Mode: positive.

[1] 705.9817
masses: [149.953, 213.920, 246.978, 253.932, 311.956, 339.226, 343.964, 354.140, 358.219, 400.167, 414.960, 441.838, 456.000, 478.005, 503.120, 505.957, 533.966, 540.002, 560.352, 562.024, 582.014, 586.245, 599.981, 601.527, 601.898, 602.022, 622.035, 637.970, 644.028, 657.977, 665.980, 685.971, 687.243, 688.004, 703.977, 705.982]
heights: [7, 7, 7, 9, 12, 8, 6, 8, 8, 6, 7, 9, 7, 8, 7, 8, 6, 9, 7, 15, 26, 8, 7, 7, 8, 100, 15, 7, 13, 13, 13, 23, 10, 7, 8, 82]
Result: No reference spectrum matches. No confident formula. Precursor loses HF to 685.971, CH4S to 657.977. It comes off at 2.7 min.

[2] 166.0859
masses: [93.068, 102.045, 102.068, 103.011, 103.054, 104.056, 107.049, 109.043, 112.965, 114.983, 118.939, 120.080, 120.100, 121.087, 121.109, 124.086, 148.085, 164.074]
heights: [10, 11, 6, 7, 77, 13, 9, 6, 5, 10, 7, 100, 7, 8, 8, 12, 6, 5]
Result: Ion C9H12NO2+, likely [M+H]+ of C9H11NO2; structure open. (p = 0.88). It comes off at 0.8 min.
Ranked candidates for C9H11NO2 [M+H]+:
- Phenylalanine, NC(Cc1ccccc1)C(=O)O: 0.23
- other: 0.77
Fragment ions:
- 103.054 C8H7+ loss of CH5NO2
- 107.049 C7H7O+ loss of C2H5NO
- 120.080 C8H10N+ loss of CH2O2

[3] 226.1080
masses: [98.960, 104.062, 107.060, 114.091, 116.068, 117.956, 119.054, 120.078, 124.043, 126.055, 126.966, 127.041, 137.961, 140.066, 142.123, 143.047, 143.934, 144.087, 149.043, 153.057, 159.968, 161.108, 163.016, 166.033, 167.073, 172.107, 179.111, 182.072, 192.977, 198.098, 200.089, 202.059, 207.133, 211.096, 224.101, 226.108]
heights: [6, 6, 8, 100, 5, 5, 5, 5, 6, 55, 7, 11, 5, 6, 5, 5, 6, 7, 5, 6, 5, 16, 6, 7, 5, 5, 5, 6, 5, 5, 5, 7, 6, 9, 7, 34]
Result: Ion C11H16NO4+, likely [M+H]+ of C11H15NO4; structure open. This scan alone may not settle the call. (p = 0.73). It comes off at 2.9 min.
Fragment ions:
- 114.091 C6H12NO+
- 126.055 C6H8NO2+
- 142.123 C8H16NO+ loss of C3O3
- 143.047 C10H7O+ loss of CH9NO3

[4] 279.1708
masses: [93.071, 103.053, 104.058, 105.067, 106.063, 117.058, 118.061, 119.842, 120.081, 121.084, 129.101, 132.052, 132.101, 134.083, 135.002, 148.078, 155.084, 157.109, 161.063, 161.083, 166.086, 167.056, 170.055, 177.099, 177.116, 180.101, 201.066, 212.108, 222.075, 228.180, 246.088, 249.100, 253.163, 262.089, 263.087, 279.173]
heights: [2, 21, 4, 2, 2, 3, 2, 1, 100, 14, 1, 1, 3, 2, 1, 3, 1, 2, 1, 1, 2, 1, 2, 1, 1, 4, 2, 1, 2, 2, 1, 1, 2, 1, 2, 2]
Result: [M+H]+ of C15H22N2O3; a weak lead is 2-[[(2S)-2-amino-3-phenylpropanoyl]amino]hexanoic acid, CCCCC(NC(=O)C(N)Cc1ccccc1)C(=O)O or something close to it. Likely class: Carboxylic acids and derivatives. (p = 0.52). It comes off at 3.2 min.
Fragment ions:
- 103.053 C8H7+
- 120.081 C8H10N+
- 180.101 C10H14NO2+ loss of C5H9NO

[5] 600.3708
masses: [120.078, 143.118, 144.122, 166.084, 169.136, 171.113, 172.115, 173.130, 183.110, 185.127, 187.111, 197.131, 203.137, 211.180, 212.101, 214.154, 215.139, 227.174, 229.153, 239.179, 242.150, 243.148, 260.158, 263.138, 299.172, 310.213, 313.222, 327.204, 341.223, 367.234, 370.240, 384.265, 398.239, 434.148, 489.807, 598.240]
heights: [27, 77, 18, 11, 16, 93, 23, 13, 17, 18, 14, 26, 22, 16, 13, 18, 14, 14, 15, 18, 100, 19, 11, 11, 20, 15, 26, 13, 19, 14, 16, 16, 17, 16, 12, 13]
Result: Ion C27H50N7O8+, likely [M+H]+ of C27H49N7O8; structure open. This scan alone may not settle the call. (p = 0.86). It comes off at 3.3 min.
Fragment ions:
- 143.118 C7H15N2O+
- 171.113 C8H15N2O2+
- 187.111 C13H15O+
- 197.131 C15H17+
- 211.180 C12H23N2O+
- 214.154 C10H20N3O2+
- 215.139 C10H19N2O3+
- 227.174 C12H23N2O2+
- 229.153 C11H21N2O3+
- 239.179 C18H23+
- 242.150 C11H20N3O3+
- 243.148 C15H19N2O+
- 263.138 C14H19N2O3+
- 313.222 C15H29N4O3+
- 398.239 C18H32N5O5+

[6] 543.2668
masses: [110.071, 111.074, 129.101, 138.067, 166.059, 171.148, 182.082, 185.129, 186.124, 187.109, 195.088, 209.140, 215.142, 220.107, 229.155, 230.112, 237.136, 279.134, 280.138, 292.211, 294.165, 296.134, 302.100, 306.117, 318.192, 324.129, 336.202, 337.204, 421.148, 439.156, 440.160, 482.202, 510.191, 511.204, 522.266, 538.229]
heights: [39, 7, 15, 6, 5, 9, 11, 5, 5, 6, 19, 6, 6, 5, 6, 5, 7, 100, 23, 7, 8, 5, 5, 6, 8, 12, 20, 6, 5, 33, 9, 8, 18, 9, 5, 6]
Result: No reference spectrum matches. Formula candidates: C27H40N2NaO8+ 0.09. It comes off at 3.1 min.

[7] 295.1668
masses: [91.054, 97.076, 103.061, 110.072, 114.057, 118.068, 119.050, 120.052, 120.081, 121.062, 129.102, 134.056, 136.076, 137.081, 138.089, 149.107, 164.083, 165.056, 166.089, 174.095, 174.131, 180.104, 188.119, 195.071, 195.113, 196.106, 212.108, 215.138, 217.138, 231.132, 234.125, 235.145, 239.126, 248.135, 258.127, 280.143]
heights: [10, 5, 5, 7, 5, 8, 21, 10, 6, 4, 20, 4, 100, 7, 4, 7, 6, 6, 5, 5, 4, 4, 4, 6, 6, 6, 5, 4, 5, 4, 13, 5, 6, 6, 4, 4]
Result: Tentative composition C15H23N2O4+. (p = 0.53). It comes off at 3.0 min.
Fragment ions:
- 91.054 C7H7+
- 97.076 C5H9N2+
- 119.050 C8H7O+
- 120.081 C8H10N+
- 129.102 C6H13N2O+
- 136.076 C8H10NO+
- 149.107 C9H13N2+
- 195.113 C10H15N2O2+
- 215.138 C10H19N2O3+ loss of C5H4O
- 239.126 C13H19O4+ loss of C2H4N2

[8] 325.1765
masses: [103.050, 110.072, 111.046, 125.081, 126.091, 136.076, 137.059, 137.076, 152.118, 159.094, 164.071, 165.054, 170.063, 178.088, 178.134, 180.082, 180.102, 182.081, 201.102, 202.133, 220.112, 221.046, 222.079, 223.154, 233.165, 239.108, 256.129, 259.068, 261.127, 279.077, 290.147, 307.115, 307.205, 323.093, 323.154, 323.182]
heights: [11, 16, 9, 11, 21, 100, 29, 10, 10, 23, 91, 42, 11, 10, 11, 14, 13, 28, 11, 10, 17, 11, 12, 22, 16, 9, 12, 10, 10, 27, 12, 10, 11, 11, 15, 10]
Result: Tentative composition C16H25N2O5+. The call may need more than this one scan. (p = 0.69). It comes off at 3.3 min.
Fragment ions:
- 103.050 C3H7N2O2+
- 126.091 C7H12NO+
- 136.076 C8H10NO+
- 137.059 C8H9O2+
- 164.071 C9H10NO2+
- 165.054 C9H9O3+
- 180.102 C10H14NO2+
- 182.081 C9H12NO3+
- 233.165 C14H21N2O+ loss of C2H4O4

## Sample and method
Organism: Homo sapiens
Mass spectrometer: maXis
Material: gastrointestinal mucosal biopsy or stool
Method: organic extract, maXis
Title: Human dataset
Accession: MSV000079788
